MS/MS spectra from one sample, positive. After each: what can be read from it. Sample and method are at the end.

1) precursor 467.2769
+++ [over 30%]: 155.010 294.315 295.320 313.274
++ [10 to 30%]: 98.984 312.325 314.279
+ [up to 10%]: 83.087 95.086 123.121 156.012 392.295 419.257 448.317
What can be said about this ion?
Tentative composition C22H44O8P+. Eluted at 446 s.

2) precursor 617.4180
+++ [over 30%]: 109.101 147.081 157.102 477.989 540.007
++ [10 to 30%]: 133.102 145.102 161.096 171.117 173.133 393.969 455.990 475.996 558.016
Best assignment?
C40H57O5+; most likely C40H56O5 as [M+H]+. No structure assigned. Likely class: Prenol lipids. Confidence 0.87. Eluted at 449 s.
Ranked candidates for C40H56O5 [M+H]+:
- Fucoxanthinol, CC(C=C=C1C(C)(C)CC(O)CC1(C)O)=CC=CC(C)=CC=CC=C(C)C=CC=C(C)C(=O)CC12OC1(C)CC(O)CC2(C)C, p=30%
- CC(C=CC=C(C#CC1C(C)=CC(O)CC1(C)C)CO)=CC=CC=C(C)C=CC=C(C)C(=O)CC1C(C)(C)CC(O)CC1(C)O, p=11%
- Allenicmytiloxanthin, CC(C=C=C1C(C)(C)CC(O)CC1(C)O)=CC=CC(C)=CC=CC=C(C)C=CC=C(C)C(O)=CC(=O)C1(C)CC(O)CC1(C)C, p=5%
- CC(C=CC=C(C)C=CC12OC1(C)CC(O)CC2(C)C)=CC=CC=C(C)C=CC=C(C=C=C1C(C)(C)CC(O)CC1(C)O)CO, p=4%
- CC(C=CC=C(C)C=CC1C(C)(C)CC(O)CC1(C)O)=CC=CC=C(C)C=CC=C(C)C(=O)CC1(O)C(C)=CC(=O)CC1(C)C, p=3%
- none of these, p=47%
Annotated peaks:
- 109.101 = C8H13+
- 133.102 = C10H13+
- 145.102 = C11H13+
- 147.081 = C10H11O+
- 157.102 = C12H13+
- 161.096 = C11H13O+
- 171.117 = C13H15+
- 173.133 = C13H17+

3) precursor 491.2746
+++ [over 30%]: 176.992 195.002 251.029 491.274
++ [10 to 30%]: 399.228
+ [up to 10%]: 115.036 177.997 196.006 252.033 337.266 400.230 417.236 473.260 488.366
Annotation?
Tentatively the lipid LPG O-16:1 (C22H45O8P, [M+Na]+). Confidence 0.70. Eluted at 463 s.
Annotated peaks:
- 115.036 = C3H8NaO3+
- 176.992 = C3H7NaO5P+
- 195.002 = C3H9NaO6P+
- 251.029 = C6H13NaO7P+
- 417.236 = C19H39NaO6P+ (C3H6O2 lost)
- 491.274 = C22H45NaO8P+ precursor

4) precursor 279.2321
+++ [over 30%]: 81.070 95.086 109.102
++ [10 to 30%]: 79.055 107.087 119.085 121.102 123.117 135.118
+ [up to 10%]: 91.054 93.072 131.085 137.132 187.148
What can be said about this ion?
Likely the lipid FA 18:3 (C18H30O2, [M+H]+). Confidence 0.82. Eluted at 466 s.
Annotated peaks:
- 81.070 = C6H9+ (C12H22O2 lost)
- 91.054 = C7H7+ (C11H24O2 lost)
- 95.086 = C7H11+ (C11H20O2 lost)
- 109.102 = C8H13+ (C10H18O2 lost)
- 119.085 = C9H11+ (C9H20O2 lost)
- 123.117 = C9H15+ (C9H16O2 lost)
- 131.085 = C10H11+ (C8H20O2 lost)
- 137.132 = C10H17+ (C8H14O2 lost)

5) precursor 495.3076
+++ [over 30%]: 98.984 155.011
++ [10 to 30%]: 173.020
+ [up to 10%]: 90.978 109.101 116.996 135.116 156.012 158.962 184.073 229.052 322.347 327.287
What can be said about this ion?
C24H48O8P+; most likely C24H47O8P as [M+H]+. No structure assigned. Likely class: Glycerophospholipids. Confidence 0.95. Eluted at 480 s.
Annotated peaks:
- 98.984 = H4O4P+
- 109.101 = C8H13+
- 155.011 = C3H8O5P+

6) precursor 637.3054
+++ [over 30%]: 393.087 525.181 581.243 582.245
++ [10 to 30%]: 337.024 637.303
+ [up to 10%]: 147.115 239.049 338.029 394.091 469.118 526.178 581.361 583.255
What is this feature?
Tentative composition C33H51O8P2+. Confidence 0.58. Eluted at 506 s.
Ranked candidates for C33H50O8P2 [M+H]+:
- CC(C)(C)c1ccc(OP2(=O)OCC3(CO2)COP(=O)(Oc2ccc(C(C)(C)C)cc2C(C)(C)C)OC3)c(C(C)(C)C)c1, p=47%
- none of these, p=53%
Annotated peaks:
- 337.024 = C11H15O8P2+
- 393.087 = C15H23O8P2+
- 469.118 = C21H27O8P2+ (C12H24 lost)
- 525.181 = C25H35O8P2+ (C8H16 lost)
- 581.243 = C29H43O8P2+ (C4H8 lost)
- 637.303 = C33H51O8P2+ precursor

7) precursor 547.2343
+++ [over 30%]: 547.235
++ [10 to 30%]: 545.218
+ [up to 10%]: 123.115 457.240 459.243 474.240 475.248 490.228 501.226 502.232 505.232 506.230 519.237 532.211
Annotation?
Tentative composition C33H31N4O4+. Eluted at 510 s.

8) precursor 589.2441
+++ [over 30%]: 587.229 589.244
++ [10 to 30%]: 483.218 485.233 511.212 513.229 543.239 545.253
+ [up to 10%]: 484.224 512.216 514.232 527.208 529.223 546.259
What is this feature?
Tentative composition C35H33N4O5+. Eluted at 526 s.

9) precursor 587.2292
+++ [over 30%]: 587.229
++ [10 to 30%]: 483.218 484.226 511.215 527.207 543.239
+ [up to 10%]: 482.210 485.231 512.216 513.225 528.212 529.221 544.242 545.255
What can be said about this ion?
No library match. Formula: undetermined. Neutral losses: CO2 to 543.239, C2H4O2 to 527.207. Eluted at 527 s.

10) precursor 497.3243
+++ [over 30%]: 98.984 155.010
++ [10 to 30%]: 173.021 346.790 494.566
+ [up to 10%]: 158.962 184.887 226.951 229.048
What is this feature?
Tentatively the lipid LPG O-18:1 (C24H49O8P, [M+H]+). Confidence 0.54. Eluted at 547 s.
Annotated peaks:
- 98.984 = H4O4P+
- 155.010 = C3H8O5P+
- 173.021 = C3H10O6P+
- 229.048 = C6H14O7P+

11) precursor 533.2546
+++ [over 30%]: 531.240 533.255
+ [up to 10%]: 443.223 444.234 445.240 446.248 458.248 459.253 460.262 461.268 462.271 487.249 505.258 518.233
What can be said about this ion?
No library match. Tentative formulas, best first: C27H42NaO7S+ (score 0.20, explains 84%); C33H33N4O3+ (score 0.16, explains 82%). Eluted at 552 s.

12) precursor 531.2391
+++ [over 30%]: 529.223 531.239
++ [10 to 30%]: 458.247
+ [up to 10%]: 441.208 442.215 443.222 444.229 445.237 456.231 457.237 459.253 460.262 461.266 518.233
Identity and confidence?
Tentative composition C33H31N4O3+. Eluted at 555 s.

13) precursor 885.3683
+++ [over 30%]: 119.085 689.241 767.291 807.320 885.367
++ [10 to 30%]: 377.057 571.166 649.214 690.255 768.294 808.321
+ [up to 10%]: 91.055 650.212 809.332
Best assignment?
[M+H]+ of C53H58O8P2; best candidate, uncertain: CC(C)(c1ccccc1)c1ccc(OP2(=O)OCC3(CO2)COP(=O)(Oc2ccc(C(C)(C)c4ccccc4)cc2C(C)(C)c2ccccc2)OC3)c(C(C)(C)c2ccccc2)c1. Confidence 0.55. Eluted at 567 s.
Ranked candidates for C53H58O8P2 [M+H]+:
- CC(C)(c1ccccc1)c1ccc(OP2(=O)OCC3(CO2)COP(=O)(Oc2ccc(C(C)(C)c4ccccc4)cc2C(C)(C)c2ccccc2)OC3)c(C(C)(C)c2ccccc2)c1, p=55%
- none of these, p=45%
Annotated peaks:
- 91.055 = C7H7+
- 119.085 = C9H11+
- 377.057 = C21H14O5P+
- 650.212 = C42H36O3P2+•
- 689.241 = C38H43O8P2+ (C15H16 lost)
- 690.255 = C45H39O5P+•
- 768.294 = C51H46O3P2+•
- 807.320 = C47H53O8P2+ (C6H6 lost)
- 885.367 = C53H59O8P2+ precursor

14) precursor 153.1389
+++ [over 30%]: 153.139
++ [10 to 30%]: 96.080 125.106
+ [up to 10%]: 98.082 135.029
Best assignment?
Composition C9H17N2+; not identified further. Eluted at 575 s.

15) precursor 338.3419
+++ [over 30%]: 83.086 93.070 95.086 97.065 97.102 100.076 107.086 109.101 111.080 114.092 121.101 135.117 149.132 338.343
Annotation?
C22H44NO+; most likely C22H43NO as [M+H]+. No structure assigned. Confidence 0.97. Eluted at 578 s.
Annotated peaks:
- 83.086 = C6H11+
- 93.070 = C7H9+
- 95.086 = C7H11+
- 97.065 = C6H9O+
- 97.102 = C7H13+
- 100.076 = C5H10NO+
- 107.086 = C8H11+
- 109.101 = C8H13+
- 111.080 = C7H11O+
- 114.092 = C6H12NO+
- 121.101 = C9H13+
- 135.117 = C10H15+
- 149.132 = C11H17+ (C11H27NO lost)
- 338.343 = C22H44NO+ precursor

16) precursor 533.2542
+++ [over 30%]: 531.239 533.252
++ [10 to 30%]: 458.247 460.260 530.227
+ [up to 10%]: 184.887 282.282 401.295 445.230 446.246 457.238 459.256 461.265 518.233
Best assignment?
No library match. Formula: undetermined. Eluted at 581 s.

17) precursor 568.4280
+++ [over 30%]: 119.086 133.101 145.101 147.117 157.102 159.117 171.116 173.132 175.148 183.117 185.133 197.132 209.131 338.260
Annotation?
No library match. Tentative formulas, best first: C36H59NO2P+ (score 0.13, explains 95%). By mass alone: 173.132 C13H17+, 171.116 C13H15+, 159.117 C12H15+, 157.102 C12H13+, 147.117 C11H15+, 145.101 C11H13+, 133.101 C10H13+, 119.086 C9H11+. Eluted at 583 s.

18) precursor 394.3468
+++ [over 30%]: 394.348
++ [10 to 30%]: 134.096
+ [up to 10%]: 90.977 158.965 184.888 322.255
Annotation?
[M+H]+ of C28H43N; best candidate, uncertain: DODPA, CC(C)(C)CC(C)(C)c1ccc(Nc2ccc(C(C)(C)CC(C)(C)C)cc2)cc1. Eluted at 607 s.

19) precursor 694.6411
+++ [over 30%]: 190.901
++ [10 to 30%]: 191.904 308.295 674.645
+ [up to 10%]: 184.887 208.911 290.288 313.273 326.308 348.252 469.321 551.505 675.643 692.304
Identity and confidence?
Reads as inorganic or metal-containing ion. Confidence 0.80. Eluted at 607 s.

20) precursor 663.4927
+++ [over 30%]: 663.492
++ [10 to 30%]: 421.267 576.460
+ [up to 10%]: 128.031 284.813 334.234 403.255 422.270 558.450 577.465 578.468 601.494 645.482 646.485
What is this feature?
Tentatively Topostin D (D640), CCCCCCCCCCCCCC(CC(=O)NCC(=O)NC(CO)C(=O)O)OC(=O)CCCCCCCCCCCC(C)C or a related isomer (C36H68N2O7, [M+Na]+). Likely class: Carboxylic acids and derivatives. Confidence 0.53. Eluted at 614 s.
Ranked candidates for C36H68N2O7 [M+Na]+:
- CC(C)CCCCCCCCCCCC(=O)OC(CCCCCCCCCCC(C)C)CC(=O)NCC(=O)NC(CO)C(=O)O, p=30%
- Topostin D (D640), CCCCCCCCCCCCCC(CC(=O)NCC(=O)NC(CO)C(=O)O)OC(=O)CCCCCCCCCCCC(C)C, p=11%
- NAGlySer 15:0/16:0, CCCCCCCCCCCCCCC(=O)OC(CCCCCCCC)CCCCCCC(=O)NCC(=O)NC(CO)C(=O)O, p=4%
- CC(C)CCCCCCCCCCCC(CC(=O)NCC(=O)NC(CO)C(=O)O)OC(=O)CCCCCCCCCCC(C)C (in silico), p=3%
- none of these, p=52%
Annotated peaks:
- 128.031 = C3H7NNaO3+
- 334.234 = C18H33NNaO3+
- 403.255 = C21H36N2NaO4+
- 421.267 = C21H38N2NaO5+
- 601.494 = C35H66N2NaO4+ (CH2O3 lost)
- 645.482 = C36H66N2NaO6+ (H2O lost)
- 663.492 = C36H68N2NaO7+ precursor

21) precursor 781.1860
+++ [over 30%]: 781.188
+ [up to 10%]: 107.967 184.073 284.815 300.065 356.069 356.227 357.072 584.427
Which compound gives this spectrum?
Reads as siloxane background ion. A better scan would help confirm this. Confidence 0.93. Eluted at 624 s.

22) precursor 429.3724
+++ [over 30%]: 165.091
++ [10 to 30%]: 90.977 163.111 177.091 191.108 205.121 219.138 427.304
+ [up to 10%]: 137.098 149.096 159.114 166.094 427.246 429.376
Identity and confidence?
Composition C29H49O2+; not identified further. Likely class: Prenol lipids. A better scan would help confirm this. Confidence 0.94. Eluted at 625 s.
Ranked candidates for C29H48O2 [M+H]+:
- C=C(C)CCCC(C)CCCC(C)CCCC1(C)CCc2c(C)c(O)c(C)c(C)c2O1, p=30%
- C=C(C)C(CCC(C)CCCC(C)C)CCC1(C)CCc2c(C)c(O)c(C)c(C)c2O1, p=3%
- none of these, p=67%
Annotated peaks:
- 149.096 = C10H13O+
- 163.111 = C11H15O+
- 165.091 = C10H13O2+
- 177.091 = C11H13O2+
- 219.138 = C14H19O2+
- 429.376 = C29H49O2+ precursor

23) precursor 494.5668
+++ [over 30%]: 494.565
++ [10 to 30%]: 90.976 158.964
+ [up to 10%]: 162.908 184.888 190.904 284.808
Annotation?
Reads as inorganic or metal-containing ion. Confidence 0.80. Eluted at 636 s.

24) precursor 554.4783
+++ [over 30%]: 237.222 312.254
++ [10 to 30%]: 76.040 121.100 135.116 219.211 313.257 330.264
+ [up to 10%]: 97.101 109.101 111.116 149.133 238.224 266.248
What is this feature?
Tentatively CC(C)CCCCCCCCCCCC(=O)OC(CCCCCCCCCCC(C)C)CC(=O)NCC(=O)O or a related isomer (C33H63NO5, [M+H]+). Likely class: Carboxylic acids and derivatives. Confidence 0.52. Eluted at 639 s.
Ranked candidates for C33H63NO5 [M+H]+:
- CC(C)CCCCCCCCCCCC(=O)OC(CCCCCCCCCCC(C)C)CC(=O)NCC(=O)O, p=11%
- Topostin B-553, CCCCCCCCCCCCCC(CC(=O)NCC(=O)O)OC(=O)CCCCCCCCCCCC(C)C, p=8%
- none of these, p=81%
Annotated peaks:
- 97.101 = C7H13+
- 109.101 = C8H13+
- 111.116 = C8H15+
- 121.100 = C9H13+
- 135.116 = C10H15+
- 149.133 = C11H17+
- 219.211 = C16H27+
- 237.222 = C16H29O+
- 266.248 = C17H32NO+
- 312.254 = C18H34NO3+
- 330.264 = C18H36NO4+

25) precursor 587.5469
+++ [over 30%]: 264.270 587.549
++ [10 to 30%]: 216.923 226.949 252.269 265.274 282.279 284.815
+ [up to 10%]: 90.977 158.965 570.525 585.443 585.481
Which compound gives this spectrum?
Tentative composition C36H72N2NaO2+. This ion alone may not settle the call. Eluted at 648 s.

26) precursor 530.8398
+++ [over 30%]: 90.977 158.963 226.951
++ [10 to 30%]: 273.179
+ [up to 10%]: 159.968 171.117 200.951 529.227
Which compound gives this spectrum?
Reads as salt cluster ion (C5H9O12Cl2Na7K+). Confidence 0.85. Eluted at 669 s.

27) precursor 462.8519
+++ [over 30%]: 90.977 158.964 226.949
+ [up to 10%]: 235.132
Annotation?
Reads as salt cluster ion (C4H8O10Cl2Na6K+). Confidence 0.87. Eluted at 670 s.

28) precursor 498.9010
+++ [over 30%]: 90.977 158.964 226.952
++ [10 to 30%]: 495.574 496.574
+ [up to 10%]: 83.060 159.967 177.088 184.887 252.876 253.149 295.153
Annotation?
Reads as salt cluster ion (C7H3O10F6Na6+). Confidence 0.96. Eluted at 675 s.

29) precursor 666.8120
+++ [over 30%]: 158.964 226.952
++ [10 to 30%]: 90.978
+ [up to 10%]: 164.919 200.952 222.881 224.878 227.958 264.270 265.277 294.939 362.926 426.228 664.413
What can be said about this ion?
Reads as inorganic or metal-containing ion. Confidence 0.80. Eluted at 679 s.

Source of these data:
Organism or sample type: Kyphosus hawaiiensis
MS platform: maXis
Preparation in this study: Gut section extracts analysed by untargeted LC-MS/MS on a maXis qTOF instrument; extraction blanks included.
Run details: treatment: mixed Sargassum and Gracilaria diet; material: hindgut; setting: farmed
Dataset: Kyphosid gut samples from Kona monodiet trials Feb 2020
